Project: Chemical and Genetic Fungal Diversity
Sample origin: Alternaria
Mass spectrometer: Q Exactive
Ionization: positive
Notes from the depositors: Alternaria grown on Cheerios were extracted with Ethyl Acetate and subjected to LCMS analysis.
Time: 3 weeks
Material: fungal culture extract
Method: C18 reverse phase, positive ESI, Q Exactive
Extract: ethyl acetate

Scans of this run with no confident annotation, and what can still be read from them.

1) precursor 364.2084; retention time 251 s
(71.0490, 1) <C4H7O+>
(107.0853, 1) <C8H11+>
(109.1009, 1) <C8H13+>
(119.0853, 1) <C9H11+>
(121.1010, 1) <C9H13+>
(145.1009, 1) <C11H13+>
(147.1165, 1) <C11H15+>
(163.0724, 5) <C8H12NaO2+>
(177.0879, 3) <C9H14NaO2+>
(187.0751, 1) <C12H11O2+>
(187.1477, 1) <C14H19+>
(207.0986, 4) <C10H16NaO3+>
(269.1334, 1)
(320.2189, 10) <C17H31NNaO3+ loss of CO2>
(321.2225, 1)
(345.2057, 1)
(346.2021, 1)
(364.2087, 100) <precursor>
Result: Ion formula probably C18H31NNaO5+. Another ion of the same compound would help confirm this. (p = 0.77)

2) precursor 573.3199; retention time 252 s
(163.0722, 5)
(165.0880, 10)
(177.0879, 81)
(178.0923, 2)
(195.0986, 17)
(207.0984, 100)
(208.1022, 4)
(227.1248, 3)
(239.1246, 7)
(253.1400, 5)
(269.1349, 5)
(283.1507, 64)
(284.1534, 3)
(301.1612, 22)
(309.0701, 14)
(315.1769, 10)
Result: Ion formula probably C36H45O6+. Another ion of the same compound would help confirm this. Much of the strong signal is not assigned to this ion.

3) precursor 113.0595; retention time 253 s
(53.0025, 2)
(57.0337, 2)
(67.0542, 4) <C5H7+ loss of CH2O2>
(68.0494, 3)
(69.0335, 63) <C4H5O+ loss of C2H4O>
(69.0699, 5) <C5H9+ loss of CO2>
(70.0287, 5)
(70.0368, 2)
(70.0651, 2)
(71.0490, 2)
(79.0541, 6)
(95.0488, 2)
(95.0856, 1)
(96.0078, 3)
(96.0806, 9)
(97.0646, 2)
(113.0595, 100) <precursor>
Result: [M+H-H2O]+ of C6H10O3; best candidate, uncertain: (Hydroxyethyl)methacrylate, C=C(C)C(=O)OCCO. (p = 0.67).
Candidates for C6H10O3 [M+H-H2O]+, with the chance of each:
  (Hydroxyethyl)methacrylate, C=C(C)C(=O)OCCO 67%
  none of these 33%

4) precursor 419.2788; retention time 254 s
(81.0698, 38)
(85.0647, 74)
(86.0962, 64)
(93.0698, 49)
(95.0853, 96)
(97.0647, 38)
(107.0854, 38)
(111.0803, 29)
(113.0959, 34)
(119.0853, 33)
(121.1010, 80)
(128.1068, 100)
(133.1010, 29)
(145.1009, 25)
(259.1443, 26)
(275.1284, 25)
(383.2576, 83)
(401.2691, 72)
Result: Precursor loses H2O to 401.2691, 2 H2O to 383.2576. Small ions: 145.1009 C11H13+, 133.1010 C10H13+, 128.1068 C7H14NO+, 121.1010 C9H13+, 119.0853 C9H11+, 113.0959 C7H13O+, 111.0803 C7H11O+, 107.0854 C8H11+, 97.0647 C6H9O+, 95.0853 C7H11+, 93.0698 C7H9+, 86.0962 C5H12N+, 85.0647 C5H9O+, 81.0698 C6H9+. Commonly read as 86.0962 (leucine or isoleucine immonium), though other structures fit.

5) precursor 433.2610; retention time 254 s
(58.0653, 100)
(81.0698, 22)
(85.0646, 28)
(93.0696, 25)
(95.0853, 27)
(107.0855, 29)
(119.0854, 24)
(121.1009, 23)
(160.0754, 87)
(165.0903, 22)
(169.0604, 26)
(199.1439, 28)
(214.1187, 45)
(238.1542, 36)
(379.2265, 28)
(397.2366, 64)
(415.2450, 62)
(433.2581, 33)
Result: Small ions: 169.0604 C7H9N2O3+, 121.1009 C9H13+, 119.0854 C9H11+, 107.0855 C8H11+, 95.0853 C7H11+, 93.0696 C7H9+, 85.0646 C5H9O+, 81.0698 C6H9+, 58.0653 C3H8N+.

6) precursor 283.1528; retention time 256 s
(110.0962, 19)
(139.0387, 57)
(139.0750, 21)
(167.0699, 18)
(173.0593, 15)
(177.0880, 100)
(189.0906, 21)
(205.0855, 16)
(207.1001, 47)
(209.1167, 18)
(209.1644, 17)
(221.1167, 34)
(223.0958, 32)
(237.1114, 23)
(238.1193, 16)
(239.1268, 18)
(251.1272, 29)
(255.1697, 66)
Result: Likely calcium adduct ion: CaC9H27N2O5+. (p = 0.60)

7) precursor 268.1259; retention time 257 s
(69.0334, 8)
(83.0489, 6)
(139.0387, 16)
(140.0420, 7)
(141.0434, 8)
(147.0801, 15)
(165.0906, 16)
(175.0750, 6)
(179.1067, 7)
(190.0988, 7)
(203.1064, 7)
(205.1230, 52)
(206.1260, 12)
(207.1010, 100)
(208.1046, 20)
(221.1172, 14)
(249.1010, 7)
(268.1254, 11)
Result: Small ions: 83.0489 C5H7O+, 69.0334 C4H5O+.

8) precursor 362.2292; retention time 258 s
(107.0853, 2) <C8H11+>
(119.0853, 2) <C9H11+>
(120.0805, 3) <C8H10N+>
(145.1010, 2) <C11H13+>
(163.0722, 9) <C8H12NaO2+>
(177.0880, 6) <C9H14NaO2+>
(191.0814, 2)
(207.0985, 8) <C10H16NaO3+>
(239.1245, 2) <C11H20NaO4+>
(269.1344, 3)
(276.1563, 20) <C14H23NNaO3+ loss of C5H10O>
(278.1719, 3) <C14H25NNaO3+ loss of C5H8O>
(327.1950, 2)
(343.1893, 3)
(344.0573, 4)
(344.2233, 2)
(345.2074, 2)
(362.2296, 100) <precursor>
Result: Ion formula probably C19H33NNaO4+. (p = 0.56)
